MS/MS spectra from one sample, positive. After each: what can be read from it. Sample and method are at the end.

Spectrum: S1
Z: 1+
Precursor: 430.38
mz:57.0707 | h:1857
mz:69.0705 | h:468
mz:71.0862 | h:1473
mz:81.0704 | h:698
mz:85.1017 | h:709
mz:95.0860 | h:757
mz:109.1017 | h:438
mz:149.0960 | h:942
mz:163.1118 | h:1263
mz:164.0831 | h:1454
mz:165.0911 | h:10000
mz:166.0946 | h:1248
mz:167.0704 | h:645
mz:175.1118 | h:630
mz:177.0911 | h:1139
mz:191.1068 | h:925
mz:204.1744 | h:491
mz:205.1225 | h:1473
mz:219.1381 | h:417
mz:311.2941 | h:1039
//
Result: Low-mass fragments fit 163.1118 C11H15O+, 149.0960 C10H13O+, 95.0860 C7H11+, 85.1017 C6H13+, 81.0704 C6H9+, 71.0862 C5H11+. No formula scored well. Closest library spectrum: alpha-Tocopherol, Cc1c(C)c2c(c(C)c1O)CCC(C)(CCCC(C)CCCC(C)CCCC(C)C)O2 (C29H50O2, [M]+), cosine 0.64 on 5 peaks; too weak to name it. RT = 10.6 min

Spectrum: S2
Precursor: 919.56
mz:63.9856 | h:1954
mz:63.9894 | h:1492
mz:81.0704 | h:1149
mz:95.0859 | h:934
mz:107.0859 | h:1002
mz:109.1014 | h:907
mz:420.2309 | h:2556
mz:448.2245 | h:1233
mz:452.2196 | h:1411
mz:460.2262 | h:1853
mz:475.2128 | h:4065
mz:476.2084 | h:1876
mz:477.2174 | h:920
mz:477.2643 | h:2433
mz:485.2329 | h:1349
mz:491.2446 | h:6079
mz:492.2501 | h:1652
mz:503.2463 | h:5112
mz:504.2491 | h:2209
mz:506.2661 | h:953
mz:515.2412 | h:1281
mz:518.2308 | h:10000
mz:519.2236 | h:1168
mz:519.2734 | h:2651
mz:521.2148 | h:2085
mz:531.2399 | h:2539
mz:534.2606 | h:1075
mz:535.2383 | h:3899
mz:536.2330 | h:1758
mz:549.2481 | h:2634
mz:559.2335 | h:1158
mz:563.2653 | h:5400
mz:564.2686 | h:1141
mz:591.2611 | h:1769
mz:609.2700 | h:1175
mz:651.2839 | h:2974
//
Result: Low-mass fragments fit 109.1014 C8H13+, 107.0859 C8H11+, 95.0859 C7H11+, 81.0704 C6H9+. No formula scored well. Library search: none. RT = 10.6 min

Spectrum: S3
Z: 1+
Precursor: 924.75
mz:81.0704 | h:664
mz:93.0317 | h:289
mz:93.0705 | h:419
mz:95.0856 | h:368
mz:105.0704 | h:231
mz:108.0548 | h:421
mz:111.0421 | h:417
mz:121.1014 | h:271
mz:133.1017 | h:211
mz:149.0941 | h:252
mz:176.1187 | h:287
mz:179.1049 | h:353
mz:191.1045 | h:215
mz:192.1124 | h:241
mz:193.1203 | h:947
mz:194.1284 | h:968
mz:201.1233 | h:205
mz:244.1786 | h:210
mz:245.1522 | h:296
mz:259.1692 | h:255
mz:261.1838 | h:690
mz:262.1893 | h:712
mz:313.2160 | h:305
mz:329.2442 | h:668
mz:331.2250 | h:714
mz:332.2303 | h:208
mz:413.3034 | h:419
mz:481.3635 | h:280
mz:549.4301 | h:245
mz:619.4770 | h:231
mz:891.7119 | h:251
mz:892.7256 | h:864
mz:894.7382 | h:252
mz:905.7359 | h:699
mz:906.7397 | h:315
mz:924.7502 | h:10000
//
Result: Low-mass fragments fit 105.0704 C8H9+, 95.0856 C7H11+, 93.0705 C7H9+, 81.0704 C6H9+. No formula scored well. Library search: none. RT = 10.5 min

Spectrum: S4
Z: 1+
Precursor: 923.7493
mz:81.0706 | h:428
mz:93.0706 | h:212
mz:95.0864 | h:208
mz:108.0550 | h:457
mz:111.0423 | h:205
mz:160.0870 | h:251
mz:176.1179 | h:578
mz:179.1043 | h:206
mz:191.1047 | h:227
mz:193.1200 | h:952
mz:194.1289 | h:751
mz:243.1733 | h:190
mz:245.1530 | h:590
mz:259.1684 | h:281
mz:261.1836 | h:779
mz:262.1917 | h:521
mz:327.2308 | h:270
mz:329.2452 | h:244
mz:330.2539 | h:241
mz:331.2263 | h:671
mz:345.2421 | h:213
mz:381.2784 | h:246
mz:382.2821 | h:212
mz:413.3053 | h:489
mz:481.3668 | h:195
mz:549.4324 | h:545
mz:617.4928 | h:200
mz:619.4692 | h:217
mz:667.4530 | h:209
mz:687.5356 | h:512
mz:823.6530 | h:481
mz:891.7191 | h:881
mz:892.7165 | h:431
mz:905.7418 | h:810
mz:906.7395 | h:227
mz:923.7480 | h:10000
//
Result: Low-mass fragments fit 160.0870 C9H10N3+. No formula scored well. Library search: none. RT = 10.5 min

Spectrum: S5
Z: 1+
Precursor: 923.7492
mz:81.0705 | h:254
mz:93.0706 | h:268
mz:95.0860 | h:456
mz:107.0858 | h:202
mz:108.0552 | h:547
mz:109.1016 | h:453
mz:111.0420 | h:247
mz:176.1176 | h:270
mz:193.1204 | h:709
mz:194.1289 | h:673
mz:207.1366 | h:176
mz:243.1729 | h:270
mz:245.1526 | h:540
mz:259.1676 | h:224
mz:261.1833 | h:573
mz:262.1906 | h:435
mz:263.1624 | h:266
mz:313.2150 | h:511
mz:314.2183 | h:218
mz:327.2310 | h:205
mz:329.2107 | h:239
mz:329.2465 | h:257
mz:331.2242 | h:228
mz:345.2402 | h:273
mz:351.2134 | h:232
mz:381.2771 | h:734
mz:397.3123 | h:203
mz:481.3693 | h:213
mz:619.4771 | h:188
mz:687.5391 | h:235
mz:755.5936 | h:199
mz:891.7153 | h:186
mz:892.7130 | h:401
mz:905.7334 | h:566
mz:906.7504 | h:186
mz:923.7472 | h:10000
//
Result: Low-mass fragments fit 109.1016 C8H13+, 107.0858 C8H11+, 95.0860 C7H11+, 81.0705 C6H9+. No formula scored well. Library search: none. RT = 10.6 min

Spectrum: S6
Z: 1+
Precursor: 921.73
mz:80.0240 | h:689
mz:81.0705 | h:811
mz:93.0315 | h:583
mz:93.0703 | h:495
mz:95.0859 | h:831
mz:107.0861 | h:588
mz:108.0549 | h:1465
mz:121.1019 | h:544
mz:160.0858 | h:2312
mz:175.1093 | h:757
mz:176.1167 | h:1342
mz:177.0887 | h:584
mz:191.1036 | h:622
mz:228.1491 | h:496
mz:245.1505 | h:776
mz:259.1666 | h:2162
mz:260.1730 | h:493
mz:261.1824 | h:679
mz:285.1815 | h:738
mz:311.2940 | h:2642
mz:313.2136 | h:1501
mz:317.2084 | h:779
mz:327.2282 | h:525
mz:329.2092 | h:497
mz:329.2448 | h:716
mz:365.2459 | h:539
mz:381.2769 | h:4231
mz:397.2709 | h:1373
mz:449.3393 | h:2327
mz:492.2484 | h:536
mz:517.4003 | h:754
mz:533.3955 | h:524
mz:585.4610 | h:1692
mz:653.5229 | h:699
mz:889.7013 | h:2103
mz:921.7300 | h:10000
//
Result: Low-mass fragments fit 107.0861 C8H11+, 95.0859 C7H11+, 93.0703 C7H9+, 81.0705 C6H9+, 80.0240 C3H2N3+. No formula scored well. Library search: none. RT = 10.5 min

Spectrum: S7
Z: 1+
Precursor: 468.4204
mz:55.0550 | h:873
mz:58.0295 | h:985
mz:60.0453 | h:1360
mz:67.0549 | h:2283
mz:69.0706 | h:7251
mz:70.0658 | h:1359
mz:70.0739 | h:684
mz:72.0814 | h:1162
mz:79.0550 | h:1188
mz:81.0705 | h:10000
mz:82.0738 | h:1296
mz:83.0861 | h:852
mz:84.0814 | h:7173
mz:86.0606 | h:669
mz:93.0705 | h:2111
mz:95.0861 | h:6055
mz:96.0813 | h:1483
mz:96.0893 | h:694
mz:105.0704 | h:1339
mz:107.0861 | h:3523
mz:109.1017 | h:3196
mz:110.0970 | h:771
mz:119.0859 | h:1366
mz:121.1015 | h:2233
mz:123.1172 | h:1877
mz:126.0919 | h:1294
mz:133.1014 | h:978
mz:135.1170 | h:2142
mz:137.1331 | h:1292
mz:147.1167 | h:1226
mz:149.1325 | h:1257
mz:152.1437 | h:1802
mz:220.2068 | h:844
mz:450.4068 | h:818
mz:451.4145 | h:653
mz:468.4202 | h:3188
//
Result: Low-mass fragments fit 152.1437 C10H18N+, 149.1325 C11H17+, 147.1167 C11H15+, 137.1331 C10H17+, 126.0919 C7H12NO+, 123.1172 C9H15+, 119.0859 C9H11+, 110.0970 C7H12N+, 109.1017 C8H13+, 107.0861 C8H11+, 105.0704 C8H9+, 96.0813 C6H10N+, 95.0861 C7H11+, 93.0705 C7H9+, 86.0606 C4H8NO+, 84.0814 C5H10N+, 83.0861 C6H11+, 81.0705 C6H9+, 72.0814 C4H10N+. Possible markers: 84.0814 (lysine or pipecolate immonium). No formula scored well. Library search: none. RT = 10.5 min

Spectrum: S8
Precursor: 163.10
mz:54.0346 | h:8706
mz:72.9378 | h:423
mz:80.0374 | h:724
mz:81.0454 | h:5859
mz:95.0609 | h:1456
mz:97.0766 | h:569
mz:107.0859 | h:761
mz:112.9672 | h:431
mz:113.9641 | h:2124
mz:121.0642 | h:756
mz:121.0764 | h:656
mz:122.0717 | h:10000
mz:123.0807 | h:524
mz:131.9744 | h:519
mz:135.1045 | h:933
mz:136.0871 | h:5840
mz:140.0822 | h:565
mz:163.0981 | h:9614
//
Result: Low-mass fragments fit 136.0871 C7H10N3+, 123.0807 C8H11O+, 122.0717 C6H8N3+, 121.0764 C7H9N2+, 107.0859 C8H11+, 95.0609 C5H7N2+, 81.0454 C4H5N2+. No formula scored well. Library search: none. RT = 10.5 min

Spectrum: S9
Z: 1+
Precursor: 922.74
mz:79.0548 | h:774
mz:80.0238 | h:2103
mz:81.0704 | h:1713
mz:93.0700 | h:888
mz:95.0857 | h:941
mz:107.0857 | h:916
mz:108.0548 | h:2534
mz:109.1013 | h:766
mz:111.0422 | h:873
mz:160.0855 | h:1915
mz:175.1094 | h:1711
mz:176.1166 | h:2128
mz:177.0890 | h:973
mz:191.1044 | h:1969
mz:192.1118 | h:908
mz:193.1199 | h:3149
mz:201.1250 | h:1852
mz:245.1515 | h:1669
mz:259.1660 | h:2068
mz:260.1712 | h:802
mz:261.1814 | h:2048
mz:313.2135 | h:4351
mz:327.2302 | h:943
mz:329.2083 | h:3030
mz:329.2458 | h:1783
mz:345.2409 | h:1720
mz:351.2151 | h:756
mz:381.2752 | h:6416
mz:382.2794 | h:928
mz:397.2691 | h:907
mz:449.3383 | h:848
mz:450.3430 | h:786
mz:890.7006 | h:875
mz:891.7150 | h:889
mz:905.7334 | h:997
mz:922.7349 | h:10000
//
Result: Low-mass fragments fit 109.1013 C8H13+, 107.0857 C8H11+, 95.0857 C7H11+, 93.0700 C7H9+, 81.0704 C6H9+, 79.0548 C6H7+. No formula scored well. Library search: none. RT = 10.6 min

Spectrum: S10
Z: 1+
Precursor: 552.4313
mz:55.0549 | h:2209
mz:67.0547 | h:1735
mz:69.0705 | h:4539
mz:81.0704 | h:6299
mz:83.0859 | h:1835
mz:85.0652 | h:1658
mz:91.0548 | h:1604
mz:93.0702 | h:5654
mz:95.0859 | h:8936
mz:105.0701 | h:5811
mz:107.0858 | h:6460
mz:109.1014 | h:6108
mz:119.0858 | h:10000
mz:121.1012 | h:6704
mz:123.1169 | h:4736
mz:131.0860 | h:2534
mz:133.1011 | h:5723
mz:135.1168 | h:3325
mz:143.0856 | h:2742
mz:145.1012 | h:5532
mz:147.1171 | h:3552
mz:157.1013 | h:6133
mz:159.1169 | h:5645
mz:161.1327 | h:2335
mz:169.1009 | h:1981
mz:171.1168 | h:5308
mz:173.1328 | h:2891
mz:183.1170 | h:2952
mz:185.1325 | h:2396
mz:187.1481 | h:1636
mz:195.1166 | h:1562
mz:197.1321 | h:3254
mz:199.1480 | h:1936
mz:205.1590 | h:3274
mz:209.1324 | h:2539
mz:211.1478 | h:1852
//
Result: Low-mass fragments fit 173.1328 C13H17+, 171.1168 C13H15+, 169.1009 C13H13+, 161.1327 C12H17+, 159.1169 C12H15+, 157.1013 C12H13+, 147.1171 C11H15+, 145.1012 C11H13+, 143.0856 C11H11+, 131.0860 C10H11+, 123.1169 C9H15+, 119.0858 C9H11+, 109.1014 C8H13+, 107.0858 C8H11+, 105.0701 C8H9+, 95.0859 C7H11+, 93.0702 C7H9+, 91.0548 C7H7+, 85.0652 C5H9O+, 83.0859 C6H11+, 81.0704 C6H9+, 69.0705 C5H9+, 67.0547 C5H7+. Possible markers: 91.0548 (benzyl or tropylium). No formula scored well. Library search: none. RT = 10.6 min

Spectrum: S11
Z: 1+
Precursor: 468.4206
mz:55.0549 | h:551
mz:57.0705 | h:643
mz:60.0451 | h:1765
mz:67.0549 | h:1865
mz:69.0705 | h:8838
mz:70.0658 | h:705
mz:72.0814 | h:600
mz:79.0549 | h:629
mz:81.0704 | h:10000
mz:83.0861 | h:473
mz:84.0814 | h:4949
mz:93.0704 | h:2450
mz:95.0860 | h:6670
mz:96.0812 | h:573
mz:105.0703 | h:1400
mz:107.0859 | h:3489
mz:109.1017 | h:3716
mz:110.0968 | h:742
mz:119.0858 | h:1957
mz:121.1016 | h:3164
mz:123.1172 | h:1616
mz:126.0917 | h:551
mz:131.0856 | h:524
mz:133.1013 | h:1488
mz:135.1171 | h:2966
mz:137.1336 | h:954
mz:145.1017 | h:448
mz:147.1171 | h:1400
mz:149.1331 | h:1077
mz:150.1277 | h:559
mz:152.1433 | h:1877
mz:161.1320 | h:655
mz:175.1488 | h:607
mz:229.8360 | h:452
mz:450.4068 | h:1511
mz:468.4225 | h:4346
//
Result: Low-mass fragments fit 152.1433 C10H18N+, 150.1277 C10H16N+, 149.1331 C11H17+, 147.1171 C11H15+, 131.0856 C10H11+, 126.0917 C7H12NO+, 123.1172 C9H15+, 119.0858 C9H11+, 110.0968 C7H12N+, 109.1017 C8H13+, 107.0859 C8H11+, 105.0703 C8H9+, 96.0812 C6H10N+, 95.0860 C7H11+, 93.0704 C7H9+, 84.0814 C5H10N+, 81.0704 C6H9+, 57.0705 C4H9+. Possible markers: 84.0814 (lysine or pipecolate immonium). No formula scored well. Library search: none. RT = 10.5 min

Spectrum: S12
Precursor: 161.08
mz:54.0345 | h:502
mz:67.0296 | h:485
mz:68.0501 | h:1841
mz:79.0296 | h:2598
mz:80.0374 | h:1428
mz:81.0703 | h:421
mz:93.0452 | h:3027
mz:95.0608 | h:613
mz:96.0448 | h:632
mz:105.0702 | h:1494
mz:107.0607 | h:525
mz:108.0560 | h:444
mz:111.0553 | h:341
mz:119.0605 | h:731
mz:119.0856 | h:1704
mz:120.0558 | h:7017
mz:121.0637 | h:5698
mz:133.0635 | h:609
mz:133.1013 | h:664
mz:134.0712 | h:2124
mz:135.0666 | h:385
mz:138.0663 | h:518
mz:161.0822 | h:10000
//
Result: Low-mass fragments fit 108.0560 C5H6N3+, 107.0607 C6H7N2+, 96.0448 C5H6NO+, 95.0608 C5H7N2+, 93.0452 C5H5N2+, 81.0703 C6H9+, 79.0296 C4H3N2+, 68.0501 C4H6N+, 67.0296 C3H3N2+. No formula scored well. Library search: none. RT = 10.6 min

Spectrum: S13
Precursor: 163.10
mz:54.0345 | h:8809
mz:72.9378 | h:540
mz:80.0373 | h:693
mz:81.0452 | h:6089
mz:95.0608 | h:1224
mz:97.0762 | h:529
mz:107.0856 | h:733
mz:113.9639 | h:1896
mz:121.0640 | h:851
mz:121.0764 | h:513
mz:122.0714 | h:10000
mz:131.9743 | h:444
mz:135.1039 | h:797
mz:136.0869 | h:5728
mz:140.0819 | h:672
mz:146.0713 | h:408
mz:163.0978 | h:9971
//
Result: Low-mass fragments fit 121.0764 C7H9N2+, 107.0856 C8H11+, 95.0608 C5H7N2+, 81.0452 C4H5N2+. No formula scored well. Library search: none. RT = 10.6 min

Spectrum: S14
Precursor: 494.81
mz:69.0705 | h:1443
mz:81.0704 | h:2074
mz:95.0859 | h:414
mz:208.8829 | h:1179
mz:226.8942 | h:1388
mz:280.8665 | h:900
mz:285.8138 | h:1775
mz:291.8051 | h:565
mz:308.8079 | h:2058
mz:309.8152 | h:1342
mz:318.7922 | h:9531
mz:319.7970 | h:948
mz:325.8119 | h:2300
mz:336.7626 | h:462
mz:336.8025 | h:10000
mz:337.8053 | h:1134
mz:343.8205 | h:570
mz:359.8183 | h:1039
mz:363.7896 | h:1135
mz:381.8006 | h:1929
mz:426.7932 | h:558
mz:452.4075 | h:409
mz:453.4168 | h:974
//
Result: Reads as inorganic or metal-containing ion. RT = 10.6 min

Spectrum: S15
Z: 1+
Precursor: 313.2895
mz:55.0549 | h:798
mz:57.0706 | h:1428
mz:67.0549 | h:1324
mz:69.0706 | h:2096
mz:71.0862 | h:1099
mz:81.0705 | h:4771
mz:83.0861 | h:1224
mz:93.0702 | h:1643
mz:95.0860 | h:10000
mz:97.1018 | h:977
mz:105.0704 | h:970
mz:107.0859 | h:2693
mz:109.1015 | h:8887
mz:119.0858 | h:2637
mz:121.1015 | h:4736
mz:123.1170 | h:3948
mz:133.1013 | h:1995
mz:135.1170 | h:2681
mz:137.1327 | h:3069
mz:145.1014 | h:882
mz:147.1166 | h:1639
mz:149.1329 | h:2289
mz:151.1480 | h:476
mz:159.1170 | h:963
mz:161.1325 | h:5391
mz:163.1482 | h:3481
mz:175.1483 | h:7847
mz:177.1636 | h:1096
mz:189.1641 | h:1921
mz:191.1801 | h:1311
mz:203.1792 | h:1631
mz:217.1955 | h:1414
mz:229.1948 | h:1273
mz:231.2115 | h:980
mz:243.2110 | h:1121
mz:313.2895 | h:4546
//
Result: Low-mass fragments fit 163.1482 C12H19+, 161.1325 C12H17+, 159.1170 C12H15+, 149.1329 C11H17+, 147.1166 C11H15+, 145.1014 C11H13+, 137.1327 C10H17+, 123.1170 C9H15+, 119.0858 C9H11+, 109.1015 C8H13+, 107.0859 C8H11+, 105.0704 C8H9+, 97.1018 C7H13+, 95.0860 C7H11+, 93.0702 C7H9+, 83.0861 C6H11+, 81.0705 C6H9+. No formula scored well. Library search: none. RT = 10.6 min

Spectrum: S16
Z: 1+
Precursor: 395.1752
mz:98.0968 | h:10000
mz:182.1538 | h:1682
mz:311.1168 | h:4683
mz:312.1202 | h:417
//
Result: Low-mass fragments fit 98.0968 C6H12N+. No formula scored well. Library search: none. RT = 10.6 min

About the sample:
Sample origin: Euphorbiaceae
Instrument: Q-Exactive Plus
Study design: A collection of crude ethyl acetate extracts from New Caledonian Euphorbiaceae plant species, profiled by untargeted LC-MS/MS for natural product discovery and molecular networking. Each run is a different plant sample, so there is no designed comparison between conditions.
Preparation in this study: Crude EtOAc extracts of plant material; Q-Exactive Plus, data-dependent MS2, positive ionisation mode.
Material: plant crude extract
Method: Q-Exactive Plus, ddMS2, positive mode
Extract: ethyl acetate
Setting: New Caledonia
Study: New Caledonian Euphorbiaceae part1
Repository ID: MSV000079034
